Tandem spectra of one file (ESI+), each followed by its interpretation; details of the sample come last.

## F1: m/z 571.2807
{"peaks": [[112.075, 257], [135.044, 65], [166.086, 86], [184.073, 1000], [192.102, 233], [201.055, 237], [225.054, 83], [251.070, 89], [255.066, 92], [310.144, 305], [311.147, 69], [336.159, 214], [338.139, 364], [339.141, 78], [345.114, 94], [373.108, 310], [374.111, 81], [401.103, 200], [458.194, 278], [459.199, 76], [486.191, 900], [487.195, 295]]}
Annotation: Fragments with one fitting formula: 112.075 C6H10NO+. Tentative formulas, best first: C34H39N2O6+ (score 0.10, explains 82%). Retention 433 s.

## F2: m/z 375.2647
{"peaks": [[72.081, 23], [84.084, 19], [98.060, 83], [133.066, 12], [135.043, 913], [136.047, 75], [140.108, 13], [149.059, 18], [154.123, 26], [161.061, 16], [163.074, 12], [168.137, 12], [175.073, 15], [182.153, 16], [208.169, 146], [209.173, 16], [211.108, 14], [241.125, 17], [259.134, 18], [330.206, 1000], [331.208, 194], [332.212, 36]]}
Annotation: Likely formula C22H34N2O3 ([M+H]+, ion C22H35N2O3+). Class: Benzodioxoles. Retention 417 s.
Peak assignments: 98.060: C5H8NO+; 135.043: C8H7O2+; 208.169: C13H22NO+; 330.206: C20H28NO3+ (loss of C2H7N)

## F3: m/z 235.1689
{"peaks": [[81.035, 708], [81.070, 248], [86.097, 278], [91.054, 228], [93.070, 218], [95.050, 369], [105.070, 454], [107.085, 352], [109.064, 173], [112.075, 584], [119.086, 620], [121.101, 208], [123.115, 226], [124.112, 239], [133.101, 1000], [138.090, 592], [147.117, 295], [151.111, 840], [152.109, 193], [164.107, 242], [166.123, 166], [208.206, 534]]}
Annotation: Fragments with one fitting formula: 166.123 C10H16NO+, 164.107 C10H14NO+, 151.111 C10H15O+, 133.101 C10H13+, 121.101 C9H13+, 119.086 C9H11+, 107.085 C8H11+, 105.070 C8H9+, 95.050 C6H7O+, 93.070 C7H9+, 91.054 C7H7+, 86.097 C5H12N+, 81.070 C6H9+. Retention 424 s.

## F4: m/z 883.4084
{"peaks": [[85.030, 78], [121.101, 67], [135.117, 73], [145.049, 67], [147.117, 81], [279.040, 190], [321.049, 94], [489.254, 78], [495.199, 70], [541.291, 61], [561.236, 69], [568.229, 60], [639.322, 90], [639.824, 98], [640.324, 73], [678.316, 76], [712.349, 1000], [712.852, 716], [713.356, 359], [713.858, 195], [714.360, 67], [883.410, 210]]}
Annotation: Fragments with one fitting formula: 147.117 C11H15+, 135.117 C10H15+, 121.101 C9H13+. Retention 325 s.

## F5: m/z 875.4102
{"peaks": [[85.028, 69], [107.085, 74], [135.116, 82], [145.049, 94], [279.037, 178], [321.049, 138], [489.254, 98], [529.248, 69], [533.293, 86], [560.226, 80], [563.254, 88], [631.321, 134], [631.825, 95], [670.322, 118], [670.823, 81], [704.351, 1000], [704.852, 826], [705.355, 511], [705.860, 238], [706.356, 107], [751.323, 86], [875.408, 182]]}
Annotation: Fragments with one fitting formula: 107.085 C8H11+, 85.028 C4H5O2+. Retention 339 s.

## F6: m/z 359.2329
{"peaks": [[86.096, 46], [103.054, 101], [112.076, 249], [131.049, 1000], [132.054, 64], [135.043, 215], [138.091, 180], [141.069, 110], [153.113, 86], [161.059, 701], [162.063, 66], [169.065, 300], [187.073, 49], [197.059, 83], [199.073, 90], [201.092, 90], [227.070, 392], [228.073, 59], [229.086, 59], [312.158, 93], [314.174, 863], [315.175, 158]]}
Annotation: Losses from the precursor: C2H7N to 314.174. Tentative formulas, best first: C21H31N2O3+ (score 0.76, explains 61%). The first would be C21H30N2O3 as [M+H]+. If C21H31N2O3+: peaks explained: 314.174 C19H24NO3+, 229.086 C14H13O3+, 197.059 C13H9O2+, 169.065 C12H9O+, 161.059 C10H9O2+, 141.069 C11H9+, 138.091 C8H12NO+, 131.049 C9H7O+, 112.076 C6H10NO+, 103.054 C8H7+, 86.096 C5H12N+. Retention 391 s.

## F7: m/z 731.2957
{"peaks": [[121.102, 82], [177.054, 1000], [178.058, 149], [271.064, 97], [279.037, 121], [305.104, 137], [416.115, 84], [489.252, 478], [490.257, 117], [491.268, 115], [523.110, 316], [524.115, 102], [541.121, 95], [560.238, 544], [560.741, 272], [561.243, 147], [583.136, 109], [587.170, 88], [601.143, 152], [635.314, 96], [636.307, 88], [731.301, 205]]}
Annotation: Fragments with one fitting formula: 121.102 C9H13+. Retention 309 s.

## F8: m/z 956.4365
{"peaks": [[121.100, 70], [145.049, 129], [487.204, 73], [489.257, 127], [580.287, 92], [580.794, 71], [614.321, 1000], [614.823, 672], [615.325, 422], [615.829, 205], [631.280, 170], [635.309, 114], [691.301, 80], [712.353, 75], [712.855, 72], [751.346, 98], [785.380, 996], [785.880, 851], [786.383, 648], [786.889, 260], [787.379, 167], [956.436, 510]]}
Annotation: Fragments with one fitting formula: 121.100 C9H13+. Retention 330 s.

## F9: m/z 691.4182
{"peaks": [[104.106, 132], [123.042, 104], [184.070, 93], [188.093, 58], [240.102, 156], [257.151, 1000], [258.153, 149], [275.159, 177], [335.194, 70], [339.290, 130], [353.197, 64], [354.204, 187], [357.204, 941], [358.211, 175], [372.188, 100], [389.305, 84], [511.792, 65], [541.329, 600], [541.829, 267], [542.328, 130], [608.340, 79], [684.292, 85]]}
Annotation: Best ion formula, uncertain: C40H60NaO8+. Retention 425 s.
Peak assignments: 123.042: C5H8NaO2+; 257.151: C15H22NaO2+; 339.290: C21H39O3+; 353.197: C19H29O6+; 354.204: C19H30O6+•; 358.211: C20H31NaO4+•; 389.305: C25H41O3+; 541.329: C34H46NaO4+

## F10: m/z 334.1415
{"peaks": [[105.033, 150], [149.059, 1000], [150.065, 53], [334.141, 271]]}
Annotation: Tentatively Piperettine, O=C(C=CC=CC=Cc1ccc2c(c1)OCO2)N1CCCCC1 (C19H21NO3, [M+Na]+). Class: Benzodioxoles. Another ion of the same compound would help confirm this. Retention 392 s.
Peak assignments: 105.033: C7H5O+; 149.059: C9H9O2+; 334.141: precursor

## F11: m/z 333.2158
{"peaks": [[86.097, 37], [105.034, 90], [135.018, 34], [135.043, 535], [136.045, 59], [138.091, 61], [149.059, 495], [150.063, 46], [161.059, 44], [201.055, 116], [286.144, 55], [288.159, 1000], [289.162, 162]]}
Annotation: Best ion formula, uncertain: C19H29N2O3+. Retention 359 s.
Peak assignments: 105.034: C7H5O+; 135.043: C8H7O2+; 138.091: C8H12NO+; 149.059: C9H9O2+; 161.059: C10H9O2+; 288.159: C17H22NO3+ (loss of C2H7N)

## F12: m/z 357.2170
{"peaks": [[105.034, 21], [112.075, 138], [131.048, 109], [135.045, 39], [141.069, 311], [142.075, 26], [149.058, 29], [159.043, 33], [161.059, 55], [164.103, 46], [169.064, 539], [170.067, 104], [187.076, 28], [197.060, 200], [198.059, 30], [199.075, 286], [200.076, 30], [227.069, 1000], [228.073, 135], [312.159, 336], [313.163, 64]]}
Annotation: Likely formula C21H28N2O3 ([M+H]+, ion C21H29N2O3+). Class: Benzodioxoles. Retention 395 s.
Peak assignments: 112.075: C6H10NO+; 131.048: C9H7O+; 141.069: C11H9+; 161.059: C10H9O2+; 169.064: C12H9O+; 197.060: C13H9O2+; 199.075: C13H11O2+; 227.069: C14H11O3+; 312.159: C19H22NO3+ (loss of C2H7N)

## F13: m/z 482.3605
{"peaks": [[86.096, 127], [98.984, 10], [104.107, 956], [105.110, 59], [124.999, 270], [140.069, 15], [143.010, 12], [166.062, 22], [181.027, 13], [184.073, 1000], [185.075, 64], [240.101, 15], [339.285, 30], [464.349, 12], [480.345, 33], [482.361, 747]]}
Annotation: Probably LPC O-16:0, C24H52NO6P, as [M+H]+. Retention 430 s.
Peak assignments: 86.096: C5H12N+; 104.107: C5H14NO+; 124.999: C2H6O4P+; 184.073: C5H15NO4P+; 482.361: precursor

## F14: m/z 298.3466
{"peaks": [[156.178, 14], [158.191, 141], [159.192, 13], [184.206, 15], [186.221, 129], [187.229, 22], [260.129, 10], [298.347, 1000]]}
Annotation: The ion is C20H44N+. Class: Organonitrogen compounds. This scan alone may not settle the call. Retention 441 s.
Peak assignments: 158.191: C10H24N+; 184.206: C12H26N+; 186.221: C12H28N+; 298.347: precursor

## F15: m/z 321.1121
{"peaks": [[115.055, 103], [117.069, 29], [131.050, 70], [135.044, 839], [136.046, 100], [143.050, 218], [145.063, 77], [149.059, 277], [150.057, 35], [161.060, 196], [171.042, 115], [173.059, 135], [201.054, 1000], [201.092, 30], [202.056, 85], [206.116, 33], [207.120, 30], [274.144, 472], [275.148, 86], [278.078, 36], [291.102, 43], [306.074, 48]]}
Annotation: Best ion formula, uncertain: C20H17O4+. Another ion of the same compound would help confirm this. Retention 355 s.
Peak assignments: 115.055: C9H7+; 135.044: C8H7O2+; 143.050: C10H7O+; 149.059: C9H9O2+; 161.060: C10H9O2+; 173.059: C11H9O2+; 201.054: C12H9O3+; 291.102: C19H15O3+ (loss of CH2O)

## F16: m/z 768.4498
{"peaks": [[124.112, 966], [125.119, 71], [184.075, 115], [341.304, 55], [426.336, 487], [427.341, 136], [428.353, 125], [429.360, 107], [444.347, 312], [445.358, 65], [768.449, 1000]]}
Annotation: Tentatively the lipid Hex2Cer 28:6;O2 (C40H65NO13, [M+H]+). Retention 314 s.
Peak assignments: 124.112: C8H14N+; 184.075: C12H10NO+; 341.304: C21H41O3+; 426.336: C28H44NO2+; 428.353: C28H46NO2+; 429.360: C28H47NO2+•; 444.347: C28H46NO3+; 768.449: precursor

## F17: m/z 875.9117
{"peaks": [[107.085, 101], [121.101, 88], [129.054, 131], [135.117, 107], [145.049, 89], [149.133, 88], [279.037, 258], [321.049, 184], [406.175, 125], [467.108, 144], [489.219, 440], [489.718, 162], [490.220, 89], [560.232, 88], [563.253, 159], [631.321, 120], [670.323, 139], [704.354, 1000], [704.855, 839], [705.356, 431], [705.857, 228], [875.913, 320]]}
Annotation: Fragments with one fitting formula: 149.133 C11H17+, 135.117 C10H15+, 121.101 C9H13+, 107.085 C8H11+. Retention 351 s.

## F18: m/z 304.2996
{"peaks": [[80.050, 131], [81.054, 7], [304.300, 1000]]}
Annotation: Cetylpyridinium, CCCCCCCCCCCCCCCC[n+]1ccccc1 or a close isomer (C21H38N, [M]+). Retention 465 s.
Peak assignments: 80.050: C5H6N+; 304.300: precursor
Candidates for C21H38N [M]+, with the chance of each: 91% Cetylpyridinium, CCCCCCCCCCCCCCCC[n+]1ccccc1; 9% other

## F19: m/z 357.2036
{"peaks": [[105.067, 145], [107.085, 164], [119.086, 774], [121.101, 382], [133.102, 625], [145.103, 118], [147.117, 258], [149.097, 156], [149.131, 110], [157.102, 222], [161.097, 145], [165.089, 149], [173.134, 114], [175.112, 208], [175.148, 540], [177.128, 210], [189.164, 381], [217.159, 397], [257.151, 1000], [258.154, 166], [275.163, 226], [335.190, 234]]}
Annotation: Likely formula C20H30O4 ([M+Na]+, ion C20H30NaO4+). Retention 424 s.
Peak assignments: 107.085: C8H11+; 119.086: C9H11+; 121.101: C9H13+; 147.117: C11H15+; 149.097: C10H13O+; 157.102: C12H13+; 161.097: C11H13O+; 165.089: C8H14NaO2+; 175.112: C12H15O+; 175.148: C13H19+; 177.128: C12H17O+; 189.164: C14H21+; 217.159: C15H21O+; 257.151: C15H22NaO2+
Candidates for C20H30O4 [M+Na]+, with the chance of each: 18% Crispanone, CC=C(C)C(=O)OC1C=C(C)CCC2(O)C(C(C)C)CC(=O)C12C; 9% Lapidine, CC=C(C)C(=O)OC1CC(C)=CC(=O)C2(C)CCC(O)(C(C)C)C12; 73% other

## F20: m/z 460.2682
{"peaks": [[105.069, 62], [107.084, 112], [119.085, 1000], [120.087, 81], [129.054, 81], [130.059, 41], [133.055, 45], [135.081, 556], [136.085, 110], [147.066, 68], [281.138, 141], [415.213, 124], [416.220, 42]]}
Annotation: Fragments with one fitting formula: 147.066 C7H7N4+, 135.081 C9H11O+, 119.085 C9H11+, 105.069 C8H9+. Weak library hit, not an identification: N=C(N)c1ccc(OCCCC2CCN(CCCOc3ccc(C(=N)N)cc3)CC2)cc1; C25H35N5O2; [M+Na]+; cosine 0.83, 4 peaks. Retention 377 s.

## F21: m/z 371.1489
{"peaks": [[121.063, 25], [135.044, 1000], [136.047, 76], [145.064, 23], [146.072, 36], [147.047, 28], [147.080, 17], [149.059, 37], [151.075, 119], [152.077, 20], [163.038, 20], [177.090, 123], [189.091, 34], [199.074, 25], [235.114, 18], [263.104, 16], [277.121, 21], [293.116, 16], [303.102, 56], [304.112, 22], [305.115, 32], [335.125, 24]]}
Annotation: Tentatively Kusunokinin, COc1ccc(CC2COC(=O)C2Cc2ccc3c(c2)OCO3)cc1OC (C21H22O6, [M+H]+). Class: Furanoid lignans. Retention 361 s.
Peak assignments: 135.044: C8H7O2+; 151.075: C9H11O2+; 177.090: C11H13O2+; 303.102: C20H15O3+ (loss of CH8O3)
Candidates for C21H22O6 [M+H]+, with the chance of each: 67% Kusunokinin, COc1ccc(CC2COC(=O)C2Cc2ccc3c(c2)OCO3)cc1OC; 4% COc1ccc(CC2COC(=O)C2Cc2cccc3c2OCO3)cc1OC; 29% other

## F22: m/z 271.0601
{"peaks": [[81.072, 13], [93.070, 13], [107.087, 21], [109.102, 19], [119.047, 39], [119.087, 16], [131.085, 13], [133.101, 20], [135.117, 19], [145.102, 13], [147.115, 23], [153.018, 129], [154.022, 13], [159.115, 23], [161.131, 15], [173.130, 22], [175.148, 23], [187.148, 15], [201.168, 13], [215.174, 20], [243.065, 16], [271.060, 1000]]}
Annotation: The ion is C15H11O5+. Retention 297 s.

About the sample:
Source given for the study: food metagenome
Instrument: maXis
Preparation in this study: Standard ethanol extraction; C18 reversed-phase UHPLC; Bruker maXis Impact Q-TOF, positive polarity data-dependent MS/MS.
Treatment: raw
Method: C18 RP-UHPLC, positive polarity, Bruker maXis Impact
Material: marinated chicken breast, foster farms
Extract: ethanol
Study: GFOP - Food - Plate5 meat
